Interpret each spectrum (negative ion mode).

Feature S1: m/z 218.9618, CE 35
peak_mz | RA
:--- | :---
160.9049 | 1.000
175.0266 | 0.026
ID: Ion formula probably C8H5Cl2O3-. Some main peaks are unassigned, so the spectrum may be mixed. Retention 14.5 min.

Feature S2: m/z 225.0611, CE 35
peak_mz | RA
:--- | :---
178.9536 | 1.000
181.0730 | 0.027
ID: Ion formula probably C7H13O8-. This scan alone may not settle the call. Some main peaks are unassigned, so the spectrum may be mixed. Retention 14.6 min.

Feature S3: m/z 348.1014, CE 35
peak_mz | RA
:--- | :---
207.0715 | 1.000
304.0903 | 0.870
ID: Tentatively Ampicillin, CC1(C)SC2C(NC(=O)C(N)c3ccccc3)C(=O)N2C1C(=O)O or a related isomer (C16H19N3O4S, [M-H]-). This scan alone may not settle the call. Retention 14.7 min.
Chance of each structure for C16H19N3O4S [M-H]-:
  Ampicillin, CC1(C)SC2C(NC(=O)C(N)c3ccccc3)C(=O)N2C1C(=O)O 0.68
  Penicillin T, CC1(C)SC2C(NC(=O)Cc3ccc(N)cc3)C(=O)N2C1C(=O)O 0.03
  other 0.29

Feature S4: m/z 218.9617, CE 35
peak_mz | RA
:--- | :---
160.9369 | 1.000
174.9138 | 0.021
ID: The ion is C8H5Cl2O3-. This scan alone may not settle the call. Some main peaks are unassigned, so the spectrum may be mixed. Retention 14.5 min.

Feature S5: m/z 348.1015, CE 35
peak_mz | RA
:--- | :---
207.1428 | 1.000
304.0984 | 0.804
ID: Ion formula probably C16H18N3O4S-. This scan alone may not settle the call. Some main peaks are unassigned, so the spectrum may be mixed. Retention 14.6 min.

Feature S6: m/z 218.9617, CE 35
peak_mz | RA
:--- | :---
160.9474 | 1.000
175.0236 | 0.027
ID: Ion formula probably C8H5Cl2O3-. Some main peaks are unassigned, so the spectrum may be mixed. Retention 14.6 min.

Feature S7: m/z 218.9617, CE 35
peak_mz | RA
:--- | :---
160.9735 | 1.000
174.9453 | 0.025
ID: Ion formula probably C8H5Cl2O3-. Some main peaks are unassigned, so the spectrum may be mixed. Retention 14.6 min.

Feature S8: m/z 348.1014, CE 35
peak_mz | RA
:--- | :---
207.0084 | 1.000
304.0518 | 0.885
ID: Tentatively Ampicillin, CC1(C)SC2C(NC(=O)C(N)c3ccccc3)C(=O)N2C1C(=O)O or a related isomer (C16H19N3O4S, [M-H]-). This scan alone may not settle the call. Retention 14.5 min.
Chance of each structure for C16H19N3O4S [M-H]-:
  Ampicillin, CC1(C)SC2C(NC(=O)C(N)c3ccccc3)C(=O)N2C1C(=O)O 0.68
  Penicillin T, CC1(C)SC2C(NC(=O)Cc3ccc(N)cc3)C(=O)N2C1C(=O)O 0.03
  other 0.29

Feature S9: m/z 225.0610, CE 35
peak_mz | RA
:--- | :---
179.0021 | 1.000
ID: Ion formula probably C7H13O8-. This scan alone may not settle the call. Some main peaks are unassigned, so the spectrum may be mixed. Retention 14.5 min.

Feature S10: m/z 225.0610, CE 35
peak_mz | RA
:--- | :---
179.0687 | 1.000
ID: Ion formula probably C7H13O8-. Some main peaks are unassigned, so the spectrum may be mixed. Retention 14.6 min.

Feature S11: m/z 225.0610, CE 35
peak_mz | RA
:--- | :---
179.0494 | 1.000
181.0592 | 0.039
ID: Ion formula probably C7H13O8-. This scan alone may not settle the call. Some main peaks are unassigned, so the spectrum may be mixed. Retention 14.6 min.

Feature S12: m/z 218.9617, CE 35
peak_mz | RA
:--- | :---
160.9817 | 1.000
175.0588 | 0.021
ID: Ion formula probably C8H5Cl2O3-. Some main peaks are unassigned, so the spectrum may be mixed. Retention 14.7 min.

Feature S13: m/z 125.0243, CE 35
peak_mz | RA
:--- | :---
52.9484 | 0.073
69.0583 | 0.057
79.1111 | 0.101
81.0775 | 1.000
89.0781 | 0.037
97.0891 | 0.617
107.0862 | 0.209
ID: Ion formula probably C6H5O3-. This scan alone may not settle the call. Some main peaks are unassigned, so the spectrum may be mixed. Retention 14.3 min.

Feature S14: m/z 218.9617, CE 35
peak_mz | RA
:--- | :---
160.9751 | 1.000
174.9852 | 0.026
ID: Ion formula probably C8H5Cl2O3-. This scan alone may not settle the call. Some main peaks are unassigned, so the spectrum may be mixed. Retention 14.6 min.

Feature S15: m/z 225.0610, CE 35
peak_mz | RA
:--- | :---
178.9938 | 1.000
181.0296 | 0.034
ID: Ion formula probably C7H13O8-. This scan alone may not settle the call. Some main peaks are unassigned, so the spectrum may be mixed. Retention 14.6 min.

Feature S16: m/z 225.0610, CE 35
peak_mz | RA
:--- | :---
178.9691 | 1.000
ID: Ion formula probably C7H13O8-. This scan alone may not settle the call. Some main peaks are unassigned, so the spectrum may be mixed. Retention 14.7 min.

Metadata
Listed for the study as a whole: Jatropha curcas, blank sample
MS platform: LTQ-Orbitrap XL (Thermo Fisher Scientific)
Run details: organism: Jatropha curcas; dev stage: stage 3; tissue: fruit; isolate: KDRI2022_SE15_JC0003
Dataset: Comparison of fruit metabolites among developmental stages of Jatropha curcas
